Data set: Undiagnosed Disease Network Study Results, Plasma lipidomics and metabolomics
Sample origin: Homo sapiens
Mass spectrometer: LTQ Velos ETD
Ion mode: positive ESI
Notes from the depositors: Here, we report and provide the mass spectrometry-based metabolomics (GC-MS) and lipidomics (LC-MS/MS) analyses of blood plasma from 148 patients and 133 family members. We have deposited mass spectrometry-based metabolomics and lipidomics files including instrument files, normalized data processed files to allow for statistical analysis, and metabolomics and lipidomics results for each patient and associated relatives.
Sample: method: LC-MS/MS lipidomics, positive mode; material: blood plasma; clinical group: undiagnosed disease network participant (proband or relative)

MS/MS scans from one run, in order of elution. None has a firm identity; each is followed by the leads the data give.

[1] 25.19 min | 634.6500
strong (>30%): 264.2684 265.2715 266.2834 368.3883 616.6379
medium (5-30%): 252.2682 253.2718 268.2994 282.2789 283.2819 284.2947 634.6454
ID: Best ion formula, uncertain: C42H84NO2+.
Structure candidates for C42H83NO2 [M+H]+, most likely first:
N-[(E,2S,3R)-3-hydroxyoctadec-4-en-2-yl]tetracosanamide, CCCCCCCCCCCCCC=CC(O)C(C)NC(=O)CCCCCCCCCCCCCCCCCCCCCCC: 12%
CCCCCCCCCCCCCC=CC(O)CCNC(=O)CCCCCCCCCCCCCCCCCCCCCCC (in silico): 5%
CCCCCCCCCCCCCC=CCC(CO)NC(=O)CCCCCCCCCCCCCCCCCCCCCCC (in silico): 3%
something else: 80%
Fragment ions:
252.2682: C17H34N+
264.2684: C18H34N+
266.2834: C18H36N+
268.2994: C18H38N+
282.2789: C18H36NO+
284.2947: C18H38NO+
368.3883: C24H50NO+
616.6379: C42H82NO+ (H2O lost)
634.6454: precursor

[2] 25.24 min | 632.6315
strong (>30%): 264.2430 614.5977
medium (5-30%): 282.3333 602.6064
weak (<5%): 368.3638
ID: Likely inorganic or metal-containing ion.

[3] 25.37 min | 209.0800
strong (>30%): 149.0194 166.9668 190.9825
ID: Best ion formula, uncertain: C11H13O4+. Some main peaks are unassigned, so the spectrum may be mixed.

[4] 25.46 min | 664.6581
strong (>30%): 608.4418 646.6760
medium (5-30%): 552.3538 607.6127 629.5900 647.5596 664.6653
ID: Composition C43H86NO3+; not identified further. This scan alone may not settle the call. Some main peaks are unassigned, so the spectrum may be mixed.

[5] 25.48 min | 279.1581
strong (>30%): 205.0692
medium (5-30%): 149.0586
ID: Best ion formula, uncertain: C16H23O4+. Some main peaks are unassigned, so the spectrum may be mixed.

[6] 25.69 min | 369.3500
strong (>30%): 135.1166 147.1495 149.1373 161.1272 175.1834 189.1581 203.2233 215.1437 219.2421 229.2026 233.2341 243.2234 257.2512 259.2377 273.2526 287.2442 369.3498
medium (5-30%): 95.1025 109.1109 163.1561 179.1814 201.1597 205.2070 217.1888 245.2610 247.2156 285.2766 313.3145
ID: Composition C27H45+; not identified further. This scan alone may not settle the call. Some main peaks are unassigned, so the spectrum may be mixed.

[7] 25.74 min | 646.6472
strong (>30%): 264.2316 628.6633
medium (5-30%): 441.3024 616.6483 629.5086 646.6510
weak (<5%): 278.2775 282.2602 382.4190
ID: Best ion formula, uncertain: C43H84NO2+. This scan alone may not settle the call. Some main peaks are unassigned, so the spectrum may be mixed.

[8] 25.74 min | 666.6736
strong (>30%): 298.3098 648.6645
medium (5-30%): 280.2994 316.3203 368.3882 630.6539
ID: Tentatively the lipid Cer 43:0;O2 (C43H87NO3, [M+H]+).
Fragment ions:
280.2994: C19H38N+
298.3098: C19H40NO+
316.3203: C19H42NO2+
368.3882: C24H50NO+
630.6539: C43H84NO+ (2 H2O lost)
648.6645: C43H86NO2+ (H2O lost)

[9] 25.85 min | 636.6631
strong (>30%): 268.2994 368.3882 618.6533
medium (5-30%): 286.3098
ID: [M+H]+ of C42H85NO2; a weak lead is N-[(2S,3R)-3-hydroxyoctadecan-2-yl]tetracosanamide, CCCCCCCCCCCCCCCCCCCCCCCC(=O)NC(C)C(O)CCCCCCCCCCCCCCC or something close to it.
Structure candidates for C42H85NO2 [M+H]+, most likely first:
N-[(2S,3R)-3-hydroxyoctadecan-2-yl]tetracosanamide, CCCCCCCCCCCCCCCCCCCCCCCC(=O)NC(C)C(O)CCCCCCCCCCCCCCC: 53%
N-(1-hydroxyoctadecan-2-yl)tetracosanamide, CCCCCCCCCCCCCCCCCCCCCCCC(=O)NC(CO)CCCCCCCCCCCCCCCC: 5%
something else: 42%
Fragment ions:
268.2994: C18H38N+
286.3098: C18H40NO+
368.3882: C24H50NO+
618.6533: C42H84NO+ (H2O lost)

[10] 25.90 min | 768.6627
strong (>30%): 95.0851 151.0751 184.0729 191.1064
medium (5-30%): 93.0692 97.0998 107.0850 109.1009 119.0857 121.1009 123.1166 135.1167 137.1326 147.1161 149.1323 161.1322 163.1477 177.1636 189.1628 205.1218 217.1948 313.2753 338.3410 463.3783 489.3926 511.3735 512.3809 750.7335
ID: Fragments with one fitting formula: 163.1477 C12H19+, 161.1322 C12H17+, 149.1323 C11H17+, 147.1161 C11H15+, 137.1326 C10H17+, 135.1167 C10H15+, 123.1166 C9H15+, 121.1009 C9H13+, 119.0857 C9H11+, 109.1009 C8H13+, 107.0850 C8H11+, 95.0851 C7H11+, 93.0692 C7H9+. No formula scored well. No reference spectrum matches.

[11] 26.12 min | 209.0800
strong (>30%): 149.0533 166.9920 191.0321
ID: Best ion formula, uncertain: C11H13O4+. This scan alone may not settle the call. Some main peaks are unassigned, so the spectrum may be mixed.

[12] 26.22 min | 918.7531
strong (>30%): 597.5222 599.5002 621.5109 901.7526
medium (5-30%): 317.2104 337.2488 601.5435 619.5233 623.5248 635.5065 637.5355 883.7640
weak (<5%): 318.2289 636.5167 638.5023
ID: Best ion formula, uncertain: C59H100NO6+.
Fragment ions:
317.2104: C20H29O3+
597.5222: C40H69O3+
599.5002: C39H67O4+
621.5109: C41H67NO3+•
623.5248: C38H71O6+
636.5167: C38H70NO6+
901.7526: C59H99NO5+•

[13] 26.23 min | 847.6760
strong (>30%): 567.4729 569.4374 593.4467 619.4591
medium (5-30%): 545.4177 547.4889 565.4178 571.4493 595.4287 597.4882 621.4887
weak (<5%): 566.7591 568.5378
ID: Composition C53H92NaO6+; not identified further. This scan alone may not settle the call.

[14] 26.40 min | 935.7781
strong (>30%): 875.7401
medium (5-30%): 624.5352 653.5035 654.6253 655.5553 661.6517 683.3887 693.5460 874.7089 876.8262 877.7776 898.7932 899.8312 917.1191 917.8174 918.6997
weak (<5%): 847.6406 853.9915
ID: Best ion formula, uncertain: C59H103N2O6+. Another ion of the same compound would help confirm this.

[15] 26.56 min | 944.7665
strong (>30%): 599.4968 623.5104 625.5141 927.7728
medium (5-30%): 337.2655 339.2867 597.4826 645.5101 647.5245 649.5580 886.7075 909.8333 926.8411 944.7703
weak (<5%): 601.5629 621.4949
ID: Best ion formula, uncertain: C61H102NO6+. This scan alone may not settle the call.

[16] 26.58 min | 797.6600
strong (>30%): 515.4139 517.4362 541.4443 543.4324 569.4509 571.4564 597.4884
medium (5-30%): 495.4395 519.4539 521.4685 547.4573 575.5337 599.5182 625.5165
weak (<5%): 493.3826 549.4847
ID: Composition C49H90NaO6+; not identified further. This scan alone may not settle the call.

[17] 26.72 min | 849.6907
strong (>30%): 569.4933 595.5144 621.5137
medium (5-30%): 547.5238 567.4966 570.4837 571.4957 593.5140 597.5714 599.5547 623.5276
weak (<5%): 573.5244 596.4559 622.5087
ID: Composition C53H94NaO6+; not identified further. This scan alone may not settle the call.

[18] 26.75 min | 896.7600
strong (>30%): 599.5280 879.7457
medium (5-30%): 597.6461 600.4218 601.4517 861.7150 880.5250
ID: Best ion formula, uncertain: C57H100NO6+. The selected precursor is its M+2 isotope peak.

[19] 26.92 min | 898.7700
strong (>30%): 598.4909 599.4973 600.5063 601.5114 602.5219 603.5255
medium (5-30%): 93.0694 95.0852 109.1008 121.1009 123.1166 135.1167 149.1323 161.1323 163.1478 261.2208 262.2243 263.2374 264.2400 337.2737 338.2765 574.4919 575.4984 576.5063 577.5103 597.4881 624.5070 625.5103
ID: Best ion formula, uncertain: C57H102NO6+. The selected precursor is its M+2 isotope peak.
